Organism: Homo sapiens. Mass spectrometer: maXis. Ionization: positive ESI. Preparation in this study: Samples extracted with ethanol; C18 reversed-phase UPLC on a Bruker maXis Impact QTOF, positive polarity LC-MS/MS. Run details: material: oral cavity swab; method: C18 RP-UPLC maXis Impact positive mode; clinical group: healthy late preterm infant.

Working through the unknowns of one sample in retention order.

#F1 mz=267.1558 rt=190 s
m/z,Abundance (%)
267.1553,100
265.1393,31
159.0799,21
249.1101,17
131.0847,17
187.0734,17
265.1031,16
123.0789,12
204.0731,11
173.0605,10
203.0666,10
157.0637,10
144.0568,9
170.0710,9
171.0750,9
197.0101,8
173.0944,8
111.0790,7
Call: No annotation.

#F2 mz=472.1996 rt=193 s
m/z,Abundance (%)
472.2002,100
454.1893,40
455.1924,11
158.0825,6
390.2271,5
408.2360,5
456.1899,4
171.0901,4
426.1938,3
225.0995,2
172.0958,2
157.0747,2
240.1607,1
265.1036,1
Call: Losses from the precursor: H2O to 454.1893. Formula candidates: C25H31ClN3O4+ (score 0.19, explains 86%).

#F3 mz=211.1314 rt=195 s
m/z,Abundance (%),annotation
105.0338,100,C7H5O+
149.0594,54,C9H9O2+ loss of C3H10O
95.0498,23,C6H7O+
77.0391,8,C6H5+
125.0582,8,C7H9O2+ loss of C5H10O
97.0645,6,C6H9O+
150.0622,5,
69.0361,5,
91.0553,5,C7H7+
105.0690,5,C8H9+
119.0843,4,
109.0652,4,
99.0455,4,
Call: Likely formula C12H18O3 ([M+H]+, ion C12H19O3+). A better scan would help confirm this.

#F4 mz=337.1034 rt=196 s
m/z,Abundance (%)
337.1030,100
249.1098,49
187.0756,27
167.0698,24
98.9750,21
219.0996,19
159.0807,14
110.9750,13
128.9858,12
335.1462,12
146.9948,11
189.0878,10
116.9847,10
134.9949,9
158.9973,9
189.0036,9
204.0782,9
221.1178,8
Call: Tentative composition C20H17O5+. May be an in-source fragment.

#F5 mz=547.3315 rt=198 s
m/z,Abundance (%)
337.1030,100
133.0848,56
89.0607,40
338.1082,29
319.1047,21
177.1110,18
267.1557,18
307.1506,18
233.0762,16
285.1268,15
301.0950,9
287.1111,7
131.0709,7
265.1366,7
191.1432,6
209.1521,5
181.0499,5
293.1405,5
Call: Ion formula C24H51O13+; adduct and structure open. Some main peaks are unassigned, so the spectrum may be mixed.

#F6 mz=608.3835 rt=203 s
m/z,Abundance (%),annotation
267.1555,100,
133.0851,90,C6H13O3+
89.0606,55,C4H9O2+
177.1115,42,C8H17O4+
591.3580,21,C26H55O14+ loss of NH3
268.1584,17,
365.1357,16,
221.1365,9,C10H21O5+
134.0887,8,
592.3602,8,
608.3836,8,C26H58NO14+ precursor
131.0698,6,C6H11O3+
87.0444,5,C4H7O2+
175.0960,5,C8H15O4+
178.1154,4,
337.1061,3,
265.1618,3,
Call: Ion formula C26H58NO14+; adduct and structure open. Likely class: Organooxygen compounds.

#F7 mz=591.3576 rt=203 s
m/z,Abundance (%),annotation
133.0853,100,C6H13O3+ from *CCOCCOCCO
89.0606,80,C4H9O2+ from *CCOCCO
177.1097,33,
267.1558,29,C15H23O4+
275.0880,21,
134.0892,11,
337.1024,11,
351.1765,10,
349.1602,10,
131.0707,9,C6H11O3+
181.0500,9,C9H9O4+
301.1308,8,C14H21O7+
175.0970,7,C8H15O4+
247.0843,5,
139.0370,5,
351.1437,5,
90.0621,5,
347.1500,5,
Call: [M+H]+ of C26H54O14, probably HO-PEG13-OH, OCCOCCOCCOCCOCCOCCOCCOCCOCCOCCOCCOCCOCCO. Likely class: Organooxygen compounds.
Ranked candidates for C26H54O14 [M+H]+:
  HO-PEG13-OH, OCCOCCOCCOCCOCCOCCOCCOCCOCCOCCOCCOCCOCCO (76%)
  other (24%)

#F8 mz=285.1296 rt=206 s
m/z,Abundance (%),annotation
285.1304,100,C12H22NaO6+ precursor
125.0594,24,C7H9O2+
245.0693,20,
263.0787,15,
257.0947,13,
227.0559,12,
105.0349,12,C7H5O+
95.0872,11,C7H11+
209.1153,11,
283.1523,10,
111.0811,10,C7H11O+
189.0413,10,
99.0427,10,
246.0703,9,
163.1109,9,
205.1216,8,C11H18NaO2+ loss of CH4O4
97.0652,8,C6H9O+
119.0839,8,
Call: Probably MG 9:1;O2, C12H22O6, as [M+Na]+. This ion alone may not settle the call.

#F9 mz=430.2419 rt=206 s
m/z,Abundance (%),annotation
216.1231,100,C10H18NO4+
159.0651,28,C7H11O4+ from *CCOC(=O)CCC(=O)OC
123.1165,22,C9H15+
115.0392,14,C5H7O3+ from *C(=O)CCC(=O)OC
430.2442,13,C21H36NO8+ precursor
319.1017,10,
217.1255,8,
263.0776,7,C10H15O8+
102.0908,7,C5H12NO+
99.0435,6,C5H7O2+
176.0923,5,C7H14NO4+
81.0697,5,C6H9+
242.1365,5,C12H20NO4+
245.0686,5,
301.0970,4,
160.0664,4,
84.0807,4,
Call: [M+H]+ of C21H35NO8, probably COC(=O)CCC(=O)OCCN1C(C)(C)CC(OC(=O)CCC(=O)OC)CC1(C)C. Likely class: Carboxylic acids and derivatives.
Ranked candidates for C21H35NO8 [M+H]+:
  COC(=O)CCC(=O)OCCN1C(C)(C)CC(OC(=O)CCC(=O)OC)CC1(C)C (77%)
  other (23%)

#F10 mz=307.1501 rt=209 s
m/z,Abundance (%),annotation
307.1497,100,C15H24NaO5+ precursor
289.1385,8,C15H22NaO4+ loss of H2O
305.1381,6,
105.0324,4,
149.0596,3,C9H9O2+
107.0860,3,C8H11+
215.0207,3,
81.0714,3,C6H9+
290.1774,3,
79.0568,2,
145.0991,2,
137.0603,2,C8H9O2+
151.0381,2,
123.0799,2,C8H11O+
175.1094,2,C10H16NaO+
119.0839,2,
109.0639,2,
197.0126,2,
Call: Tentative composition C15H24NaO5+.

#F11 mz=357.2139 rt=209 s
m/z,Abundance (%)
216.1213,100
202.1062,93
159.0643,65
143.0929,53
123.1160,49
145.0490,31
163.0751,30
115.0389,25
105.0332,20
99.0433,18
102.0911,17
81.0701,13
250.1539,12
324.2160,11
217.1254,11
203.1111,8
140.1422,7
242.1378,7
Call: Likely magnesium adduct ion: MgC17H34N2O2Cl+.

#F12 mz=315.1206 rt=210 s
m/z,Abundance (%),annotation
149.0590,100,C9H9O2+
105.0337,34,C7H5O+
150.0622,11,
245.0673,6,
263.0786,4,
Call: [M+H]+ of C18H18O5; best candidate, uncertain: Diethylene glycol dibenzoate, O=C(OCCOCCOC(=O)c1ccccc1)c1ccccc1. A better scan would help confirm this.
Ranked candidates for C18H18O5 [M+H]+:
  Diethylene glycol dibenzoate, O=C(OCCOCCOC(=O)c1ccccc1)c1ccccc1 (67%)
  other (33%)

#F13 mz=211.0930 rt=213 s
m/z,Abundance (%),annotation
105.0331,100,C7H5O+
149.0600,56,
137.0956,27,C9H13O+ loss of H3NaO3
107.0867,11,C8H11+
95.0489,10,C6H7O+
133.0999,10,
81.0696,10,C6H9+
91.0531,9,
122.0715,9,
105.0696,7,C8H9+
119.0840,7,
121.0632,7,
109.0647,6,C7H9O+
189.0392,6,
121.1003,6,
123.0794,6,
106.0386,5,
150.0633,5,
Call: [M+Na]+ of C9H16O4; best candidate, uncertain: Azelaic acid, O=C(O)CCCCCCCC(=O)O. This ion alone may not settle the call.

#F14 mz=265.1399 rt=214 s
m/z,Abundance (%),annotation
265.1392,100,C13H22NaO4+ precursor
149.0960,25,C10H13O+
125.0594,24,C7H9O2+
209.1160,22,
191.1044,12,
97.0657,11,C6H9O+
163.1097,11,C9H16NaO+
145.0638,10,
123.0805,10,C8H11O+
249.1441,8,
111.0810,8,C7H11O+
145.1010,7,C11H13+
190.0610,7,
245.0690,7,
173.0604,6,
167.1067,6,C10H15O2+ loss of C3H7NaO2
143.0849,6,
189.1265,6,
Call: Likely formula C13H22O4 ([M+Na]+, ion C13H22NaO4+).

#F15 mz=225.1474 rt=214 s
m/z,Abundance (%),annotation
98.9756,100,
207.1375,71,C13H19O2+ loss of H2O
123.0797,58,C8H11O+
116.9857,41,
149.0962,39,C10H13O+ loss of C3H8O2
134.9955,29,
99.0457,28,C5H7O2+
137.0943,23,C9H13O+ loss of C4H8O2
151.1101,21,C10H15O+ loss of C3H6O2
177.0065,19,
135.0788,18,C9H11O+ loss of C4H10O2
107.0859,17,C8H11+
193.1572,16,
150.1018,16,
158.9965,16,
109.0649,15,C7H9O+
133.1010,13,C10H13+ loss of C3H8O3
109.1023,12,C8H13+
Call: Likely formula C13H20O3 ([M+H]+, ion C13H21O3+). A better scan would help confirm this.

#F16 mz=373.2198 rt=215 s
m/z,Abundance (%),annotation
135.1167,100,C10H15+
193.1576,86,C13H21O+
109.1010,80,C8H13+
211.1683,65,C13H23O2+
175.1469,44,C13H19+
137.0954,43,C9H13O+
151.1475,32,C11H19+
133.1008,23,C10H13+
123.0801,15,C8H11O+
151.1118,15,C10H15O+
119.0855,15,C9H11+
95.0861,15,C7H11+
123.1162,13,C9H15+
109.0645,13,C7H9O+
149.1316,11,C11H17+
194.1610,11,
165.1627,10,C12H21+
136.1196,9,
Call: Likely formula C19H32O7 ([M+H]+, ion C19H33O7+). Likely class: Fatty Acyls.
Ranked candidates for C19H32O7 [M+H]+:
  CC1=CC(=O)CC(C)(C)C1CCC(C)OC1OC(CO)C(O)C(O)C1O (12%)
  other (88%)

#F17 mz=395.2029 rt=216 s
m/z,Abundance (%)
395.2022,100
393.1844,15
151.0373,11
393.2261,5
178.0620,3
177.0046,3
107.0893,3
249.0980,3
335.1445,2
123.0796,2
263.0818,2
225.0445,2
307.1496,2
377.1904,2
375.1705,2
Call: Ion formula C19H32NaO7+; adduct and structure open. This ion alone may not settle the call.

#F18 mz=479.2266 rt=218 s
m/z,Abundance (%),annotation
107.0492,100,C7H7O+
187.1112,32,C13H15O+
133.0637,31,C9H9O+
281.1523,18,C19H21O2+
147.0807,14,C10H11O+
149.0593,7,C9H9O2+
161.0961,7,C11H13O+
121.0646,6,C8H9O+
108.0510,6,
173.0596,6,C11H9O2+
145.0648,5,C10H9O+
131.0485,5,C9H7O+
233.0761,4,
267.1546,4,
215.0701,3,
299.1629,3,
173.0966,3,
Call: Likely formula C25H34O9 ([M+H]+, ion C25H35O9+).
Ranked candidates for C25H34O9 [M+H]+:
  OCC1OC(OC(CCc2ccc(O)cc2)CC(O)CCc2ccc(O)cc2)C(O)C(O)C1O (23%)
  other (77%)

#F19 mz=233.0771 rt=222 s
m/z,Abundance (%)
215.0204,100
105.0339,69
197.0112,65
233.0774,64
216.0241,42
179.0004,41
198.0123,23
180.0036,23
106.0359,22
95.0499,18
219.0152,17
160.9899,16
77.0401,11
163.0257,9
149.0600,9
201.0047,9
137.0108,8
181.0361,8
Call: Ion formula C11H14NaO4+; adduct and structure open. This ion alone may not settle the call. Some main peaks are unassigned, so the spectrum may be mixed.

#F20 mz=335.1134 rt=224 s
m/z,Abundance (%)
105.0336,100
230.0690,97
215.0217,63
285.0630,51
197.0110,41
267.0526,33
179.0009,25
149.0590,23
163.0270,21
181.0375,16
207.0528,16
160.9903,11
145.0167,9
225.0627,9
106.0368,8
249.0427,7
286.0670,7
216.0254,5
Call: Likely metal adduct ion.

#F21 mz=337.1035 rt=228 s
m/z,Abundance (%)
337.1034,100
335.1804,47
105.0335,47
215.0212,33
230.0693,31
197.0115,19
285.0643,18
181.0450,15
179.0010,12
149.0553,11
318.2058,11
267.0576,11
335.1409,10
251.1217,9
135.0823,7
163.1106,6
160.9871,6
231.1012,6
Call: Tentative composition C18H18NaO5+. A better scan would help confirm this.

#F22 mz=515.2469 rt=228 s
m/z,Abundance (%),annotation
133.0998,100,C10H13+
191.1423,93,C13H19O+
137.0949,68,C9H13O+
305.1342,60,
127.0383,21,C6H7O3+
209.1525,21,C13H21O2+
192.1447,19,
149.1313,18,C11H17+
233.0761,17,
107.0856,16,C8H11+
306.1376,15,
267.1213,15,C14H19O5+
134.1034,14,
307.1510,14,C17H23O5+
135.0814,14,C9H11O+
145.0485,13,C6H9O4+
173.1326,12,C13H17+
121.1006,11,C9H13+
Call: Likely formula C25H38O11 ([M+H]+, ion C25H39O11+).

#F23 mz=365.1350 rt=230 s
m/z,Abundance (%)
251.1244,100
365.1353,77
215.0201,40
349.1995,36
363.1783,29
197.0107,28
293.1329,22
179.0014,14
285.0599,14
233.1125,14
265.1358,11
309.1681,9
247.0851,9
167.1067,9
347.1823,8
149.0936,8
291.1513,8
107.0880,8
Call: Tentative composition C20H22NaO5+. A better scan would help confirm this.

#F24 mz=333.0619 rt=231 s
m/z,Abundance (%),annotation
149.0591,100,
105.0338,29,C7H5O+
150.0625,11,
333.0594,6,C12H14N4NaO4S+ precursor
215.0222,6,
197.0113,4,
Call: [M+Na]+ of C12H14N4O4S, probably Sulfadimethoxine, COc1cc(NS(=O)(=O)c2ccc(N)cc2)nc(OC)n1. Likely class: Benzene and substituted derivatives. This ion alone may not settle the call.

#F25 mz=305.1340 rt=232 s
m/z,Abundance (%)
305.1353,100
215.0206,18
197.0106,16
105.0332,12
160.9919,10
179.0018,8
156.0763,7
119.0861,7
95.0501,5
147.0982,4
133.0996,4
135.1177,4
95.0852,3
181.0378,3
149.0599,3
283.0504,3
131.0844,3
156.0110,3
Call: Tentative composition C15H22NaO5+. A better scan would help confirm this.
